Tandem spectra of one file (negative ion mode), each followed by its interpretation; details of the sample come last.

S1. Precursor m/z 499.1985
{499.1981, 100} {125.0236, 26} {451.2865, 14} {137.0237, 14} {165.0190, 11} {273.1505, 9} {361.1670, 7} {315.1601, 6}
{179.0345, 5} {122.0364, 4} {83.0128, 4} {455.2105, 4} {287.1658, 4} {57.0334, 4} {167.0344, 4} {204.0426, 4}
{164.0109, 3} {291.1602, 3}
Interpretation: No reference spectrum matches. No formula scored well. Neutral losses: CO2 to 455.2105. By mass alone: 122.0364 C5H4N3O-. Energy setting: 27.5.

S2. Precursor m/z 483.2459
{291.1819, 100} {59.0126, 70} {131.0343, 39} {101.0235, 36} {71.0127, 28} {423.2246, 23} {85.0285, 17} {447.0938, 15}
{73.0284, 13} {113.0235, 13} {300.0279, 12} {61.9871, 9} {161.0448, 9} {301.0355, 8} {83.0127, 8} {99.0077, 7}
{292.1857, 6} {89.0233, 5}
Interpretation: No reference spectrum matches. Tentative formulas, best first: C22H35N4O8- (score 0.11, explains 78%). Neutral losses: C2H4O2 to 423.2246. Energy setting: 27.5.

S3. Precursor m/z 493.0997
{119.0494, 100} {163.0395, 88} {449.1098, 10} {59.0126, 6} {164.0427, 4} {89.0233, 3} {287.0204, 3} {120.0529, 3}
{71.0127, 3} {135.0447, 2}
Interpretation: Best ion formula, uncertain: C22H21O13-. (p = 0.55). Energy setting: 27.5.
Peak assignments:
  119.0494 C8H7O-
  163.0395 C9H7O3-
  449.1098 C21H21O11- (CO2 lost)

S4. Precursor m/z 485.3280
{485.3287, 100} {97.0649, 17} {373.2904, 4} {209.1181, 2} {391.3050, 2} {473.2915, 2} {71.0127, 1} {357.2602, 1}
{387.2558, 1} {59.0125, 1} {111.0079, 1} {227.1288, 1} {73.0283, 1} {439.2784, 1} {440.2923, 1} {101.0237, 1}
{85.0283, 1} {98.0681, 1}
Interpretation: Best ion formula, uncertain: C30H45O5-. Energy setting: 27.5.

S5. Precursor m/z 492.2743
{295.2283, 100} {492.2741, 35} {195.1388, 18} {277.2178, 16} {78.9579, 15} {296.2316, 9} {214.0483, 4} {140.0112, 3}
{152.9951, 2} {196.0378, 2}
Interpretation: A weak lead: LPE 18:2;O, C23H44NO8P, [M-H]-. (p = 0.91). Energy setting: 27.5.
Peak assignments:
  195.1388 C12H19O2-
  214.0483 C5H13NO6P-
  277.2178 C18H29O2-
  295.2283 C18H31O3- (C5H12NO5P lost)
  492.2741 precursor

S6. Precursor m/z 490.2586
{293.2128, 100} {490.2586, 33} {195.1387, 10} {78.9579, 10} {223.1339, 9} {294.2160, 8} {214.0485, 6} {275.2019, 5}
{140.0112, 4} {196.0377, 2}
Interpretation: A weak lead: LPE 18:3;O, C23H42NO8P, [M-H]-. (p = 0.89). Energy setting: 27.5.
Peak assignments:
  140.0112 C2H7NO4P-
  195.1387 C12H19O2-
  214.0485 C5H13NO6P-
  223.1339 C13H19O3-
  275.2019 C18H27O2-
  293.2128 C18H29O3- (C5H12NO5P lost)
  490.2586 precursor

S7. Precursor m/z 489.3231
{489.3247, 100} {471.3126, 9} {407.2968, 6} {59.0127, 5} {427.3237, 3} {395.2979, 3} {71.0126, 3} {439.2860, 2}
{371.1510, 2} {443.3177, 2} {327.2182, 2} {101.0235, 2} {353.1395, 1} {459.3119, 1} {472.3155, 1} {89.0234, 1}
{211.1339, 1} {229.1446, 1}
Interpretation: Best ion formula, uncertain: C29H45O6-. (p = 0.75). Energy setting: 27.5.
Peak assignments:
  101.0235 C4H5O3-
  211.1339 C12H19O3-
  229.1446 C12H21O4-
  327.2182 C18H31O5- (C11H14O lost)
  407.2968 C28H39O2- (CH6O4 lost)
  439.2860 C28H39O4- (CH6O2 lost)
  443.3177 C28H43O4- (CH2O2 lost)
  459.3119 C28H43O5- (CH2O lost)
  471.3126 C29H43O5- (H2O lost)
  489.3247 precursor

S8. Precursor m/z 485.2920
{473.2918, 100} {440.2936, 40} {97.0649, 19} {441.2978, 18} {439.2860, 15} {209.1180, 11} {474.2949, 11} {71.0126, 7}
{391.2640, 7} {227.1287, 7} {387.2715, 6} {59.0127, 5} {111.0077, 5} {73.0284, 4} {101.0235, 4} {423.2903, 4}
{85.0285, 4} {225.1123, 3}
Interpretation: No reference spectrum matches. Tentative formulas, best first: C30H37N4O2- (score 0.34, explains 69%). Neutral losses: CH2O2 to 439.2860. Energy setting: 27.5.

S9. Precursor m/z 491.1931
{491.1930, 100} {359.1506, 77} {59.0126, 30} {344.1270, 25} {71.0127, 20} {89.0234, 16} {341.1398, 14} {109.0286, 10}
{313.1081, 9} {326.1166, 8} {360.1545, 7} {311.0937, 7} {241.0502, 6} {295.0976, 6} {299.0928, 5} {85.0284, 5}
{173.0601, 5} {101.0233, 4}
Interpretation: [M-H]- of C25H32O10; a weak lead is Schizandriside, COc1cc(C2c3cc(O)c(OC)cc3CC(CO)C2COC2OCC(O)C(O)C2O)ccc1O or something close to it. Class: Lignan glycosides. (p = 0.52). Energy setting: 27.5.
Peak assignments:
  109.0286 C6H5O2-
  173.0601 C11H9O2-
  241.0502 C14H9O4-
  295.0976 C18H15O4- (C7H16O6 lost)
  299.0928 C17H15O5- (C8H16O5 lost)
  311.0937 C18H15O5- (C7H16O5 lost)
  313.1081 C18H17O5- (C7H14O5 lost)
  326.1166 C19H18O5-•
  341.1398 C20H21O5- (C5H10O5 lost)
  344.1270 C19H20O6-•
  359.1506 C20H23O6- (C5H8O4 lost)
  491.1930 precursor
Ranked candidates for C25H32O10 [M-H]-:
  Schizandriside, COc1cc(C2c3cc(O)c(OC)cc3CC(CO)C2COC2OCC(O)C(O)C2O)ccc1O 0.20
  Isolariciresinol 9'-O-arabinofuranoside, COc1cc(C2c3cc(O)c(OC)cc3CC(CO)C2COC2OC(CO)C(O)C2O)ccc1O 0.06
  something else 0.74

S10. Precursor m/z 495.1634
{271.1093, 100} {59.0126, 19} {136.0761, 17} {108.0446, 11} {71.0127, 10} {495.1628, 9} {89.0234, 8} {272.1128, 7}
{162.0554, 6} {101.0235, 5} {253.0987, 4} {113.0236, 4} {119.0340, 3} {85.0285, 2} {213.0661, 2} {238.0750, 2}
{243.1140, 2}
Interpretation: Ion C22H27N2O11-, likely [M-H]- of C22H28N2O11; structure open. (p = 0.81). Energy setting: 27.5.
Peak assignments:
  108.0446 C6H6NO-
  113.0236 C5H5O3-
  136.0761 C8H10NO-
  162.0554 C9H8NO2-
  253.0987 C15H13N2O2-
  271.1093 C15H15N2O3-
  495.1628 precursor

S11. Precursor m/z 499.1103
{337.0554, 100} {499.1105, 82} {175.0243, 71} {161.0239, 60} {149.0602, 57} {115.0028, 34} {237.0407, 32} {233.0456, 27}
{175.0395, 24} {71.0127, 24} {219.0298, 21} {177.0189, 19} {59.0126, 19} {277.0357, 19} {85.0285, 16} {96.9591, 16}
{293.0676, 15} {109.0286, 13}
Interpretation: Ion C21H23O14-, likely [M-H]- of C21H24O14; structure open. (p = 0.99). Energy setting: 27.5.
Peak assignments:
  109.0286 C6H5O2-
  115.0028 C4H3O4-
  149.0602 C9H9O2-
  161.0239 C9H5O3-
  175.0243 C6H7O6-
  175.0395 C10H7O3-
  177.0189 C9H5O4-
  219.0298 C11H7O5-
  233.0456 C12H9O5-
  237.0407 C11H9O6-
  277.0357 C13H9O7-
  293.0676 C14H13O7-
  499.1105 precursor

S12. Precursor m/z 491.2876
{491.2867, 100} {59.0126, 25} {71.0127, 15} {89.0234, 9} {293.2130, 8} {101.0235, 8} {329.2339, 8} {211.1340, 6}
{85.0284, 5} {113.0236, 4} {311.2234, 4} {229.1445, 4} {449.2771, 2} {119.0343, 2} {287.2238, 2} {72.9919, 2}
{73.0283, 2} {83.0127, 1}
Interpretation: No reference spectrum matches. Tentative formulas, best first: C25H39N4O6- (score 0.28, explains 93%). Neutral losses: C2H2O to 449.2771. Energy setting: 27.5.

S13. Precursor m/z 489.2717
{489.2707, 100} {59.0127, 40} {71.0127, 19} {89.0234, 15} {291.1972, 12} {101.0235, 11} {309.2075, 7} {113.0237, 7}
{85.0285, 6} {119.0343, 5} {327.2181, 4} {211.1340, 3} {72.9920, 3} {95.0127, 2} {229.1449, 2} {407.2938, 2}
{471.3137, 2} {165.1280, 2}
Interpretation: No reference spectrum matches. Tentative formulas, best first: C25H37N4O6- (score 0.25, explains 83%). Energy setting: 27.5.

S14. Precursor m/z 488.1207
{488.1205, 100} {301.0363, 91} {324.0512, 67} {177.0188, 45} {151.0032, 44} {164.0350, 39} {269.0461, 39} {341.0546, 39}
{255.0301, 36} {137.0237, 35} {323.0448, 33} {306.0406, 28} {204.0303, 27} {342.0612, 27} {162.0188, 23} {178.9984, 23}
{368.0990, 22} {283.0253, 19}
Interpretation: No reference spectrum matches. Tentative formulas, best first: C23H22NO11- (score 0.77, explains 91%). If right, neutral C23H23NO11, [M-H]-. Assuming C23H22NO11-: fragment formulas: 368.0990 C16H18NO9-, 342.0612 C17H12NO7-, 324.0512 C17H10NO6-, 301.0363 C15H9O7-, 269.0461 C15H9O5-, 204.0303 C10H6NO4-, 177.0188 C9H5O4-, 164.0350 C8H6NO3-, 137.0237 C7H5O3-. Energy setting: 27.5.

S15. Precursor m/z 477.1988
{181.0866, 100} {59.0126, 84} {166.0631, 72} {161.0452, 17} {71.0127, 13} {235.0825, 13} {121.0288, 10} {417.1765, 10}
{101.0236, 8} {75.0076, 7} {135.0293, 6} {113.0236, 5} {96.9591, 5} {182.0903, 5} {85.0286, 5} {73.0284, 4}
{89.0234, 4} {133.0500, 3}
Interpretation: [M+CH3COO]- of C19H30O10; a weak lead is COc1cc(CCCO)ccc1OC(CO)COC1OC(CO)C(O)C(O)C1O or something close to it. (p = 0.53). Energy setting: 27.5.
Peak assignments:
  85.0286 C4H5O2-
  101.0236 C4H5O3-
  113.0236 C5H5O3-
  121.0288 C7H5O2-
  135.0293 C4H7O5-
  161.0452 C6H9O5-
  166.0631 C9H10O3-•
  181.0866 C10H13O3-
  235.0825 C9H15O7-
  417.1765 C19H29O10- (C2H4O2 lost)
Ranked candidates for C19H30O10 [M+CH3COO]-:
  COc1cc(CCCO)ccc1OC(CO)COC1OC(CO)C(O)C(O)C1O 0.53
  something else 0.47

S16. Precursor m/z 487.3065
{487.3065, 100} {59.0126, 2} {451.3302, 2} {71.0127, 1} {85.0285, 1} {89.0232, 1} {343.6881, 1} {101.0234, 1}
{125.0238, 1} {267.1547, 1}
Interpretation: Best ion formula, uncertain: C29H43O6-. Energy setting: 27.5.

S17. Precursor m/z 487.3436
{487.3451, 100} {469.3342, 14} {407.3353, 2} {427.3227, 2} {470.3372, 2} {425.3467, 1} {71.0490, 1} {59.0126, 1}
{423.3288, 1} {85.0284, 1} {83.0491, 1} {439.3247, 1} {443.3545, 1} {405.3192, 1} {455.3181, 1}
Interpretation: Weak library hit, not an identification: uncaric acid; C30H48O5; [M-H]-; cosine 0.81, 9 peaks. No formula scored well. Neutral losses: H2O to 469.3342, C2H4O2 to 427.3227. Energy setting: 27.5.

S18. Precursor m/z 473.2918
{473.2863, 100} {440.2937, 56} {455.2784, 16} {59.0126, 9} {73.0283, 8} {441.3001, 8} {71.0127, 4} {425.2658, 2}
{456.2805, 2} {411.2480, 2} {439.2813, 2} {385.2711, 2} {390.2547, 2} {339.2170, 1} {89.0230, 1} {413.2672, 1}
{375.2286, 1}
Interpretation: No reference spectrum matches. Tentative formulas, best first: C29H37N4O2- (score 0.15, explains 51%). Energy setting: 27.5.

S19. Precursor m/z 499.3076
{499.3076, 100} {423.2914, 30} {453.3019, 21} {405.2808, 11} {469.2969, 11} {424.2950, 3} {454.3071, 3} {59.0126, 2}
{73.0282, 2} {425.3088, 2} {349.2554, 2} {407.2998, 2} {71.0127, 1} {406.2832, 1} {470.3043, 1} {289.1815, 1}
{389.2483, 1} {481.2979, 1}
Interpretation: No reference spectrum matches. No formula scored well. Neutral losses: CH2O to 469.2969, CH2O2 to 453.3019. Energy setting: 27.5.

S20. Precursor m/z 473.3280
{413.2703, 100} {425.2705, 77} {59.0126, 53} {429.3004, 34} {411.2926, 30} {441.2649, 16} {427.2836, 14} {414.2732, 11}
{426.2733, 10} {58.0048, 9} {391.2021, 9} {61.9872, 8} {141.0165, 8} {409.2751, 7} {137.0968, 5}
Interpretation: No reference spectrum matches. Tentative formulas, best first: C30H41N4O- (score 0.15, explains 54%). Energy setting: 27.5.

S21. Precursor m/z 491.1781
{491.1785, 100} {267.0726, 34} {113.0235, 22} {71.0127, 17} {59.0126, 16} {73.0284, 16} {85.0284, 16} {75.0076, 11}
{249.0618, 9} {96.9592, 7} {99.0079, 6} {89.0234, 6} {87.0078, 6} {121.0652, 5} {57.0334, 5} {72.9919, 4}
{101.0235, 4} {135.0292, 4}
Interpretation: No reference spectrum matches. Tentative formulas, best first: C22H27N4O9- (score 0.37, explains 85%). Energy setting: 27.5.

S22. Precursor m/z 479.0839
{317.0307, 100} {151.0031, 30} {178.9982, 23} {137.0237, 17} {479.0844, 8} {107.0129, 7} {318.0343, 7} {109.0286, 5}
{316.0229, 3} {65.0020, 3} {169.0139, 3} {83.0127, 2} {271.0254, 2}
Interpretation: Ion C21H19O13-, likely [M-H]- of C21H20O13; structure open. Class: Flavonoids. (p = 0.99). Energy setting: 27.5.
Peak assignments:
  109.0286 C6H5O2-
  137.0237 C7H5O3-
  317.0307 C15H9O8- (C6H10O5 lost)
  479.0844 precursor
Ranked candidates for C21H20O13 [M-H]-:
  Cannabiscitrin, O=c1c(O)c(-c2cc(O)c(O)c(OC3OC(CO)C(O)C(O)C3O)c2)oc2cc(O)cc(O)c12 0.15
  something else 0.85

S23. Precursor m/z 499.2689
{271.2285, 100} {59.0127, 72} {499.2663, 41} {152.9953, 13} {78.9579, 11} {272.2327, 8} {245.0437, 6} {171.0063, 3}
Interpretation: A weak lead: LPG 16:0;O, C22H45O10P, [M-H]-. (p = 0.68). Energy setting: 27.5.
Peak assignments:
  152.9953 C3H6O5P-
  245.0437 C6H14O8P-
  271.2285 C16H31O3-
  499.2663 precursor

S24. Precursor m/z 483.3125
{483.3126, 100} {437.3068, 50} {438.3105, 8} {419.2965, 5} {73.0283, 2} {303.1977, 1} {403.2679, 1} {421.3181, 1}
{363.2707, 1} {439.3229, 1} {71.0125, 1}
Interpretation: Best ion formula, uncertain: C30H43O5-. (p = 0.78). Energy setting: 27.5.
Peak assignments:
  419.2965 C29H39O2- (CH2O2 + H2O lost)
  437.3068 C29H41O3- (CH2O2 lost)
  483.3126 precursor

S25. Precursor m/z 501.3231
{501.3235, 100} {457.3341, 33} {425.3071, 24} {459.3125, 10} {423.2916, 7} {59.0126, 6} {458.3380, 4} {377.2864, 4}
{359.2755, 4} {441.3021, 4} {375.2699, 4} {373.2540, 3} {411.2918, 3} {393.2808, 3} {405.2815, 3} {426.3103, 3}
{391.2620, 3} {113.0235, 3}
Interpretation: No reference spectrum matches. No formula scored well. Neutral losses: C2H2O to 459.3125, CO2 to 457.3341, C2H4O2 to 441.3021. Energy setting: 27.5.
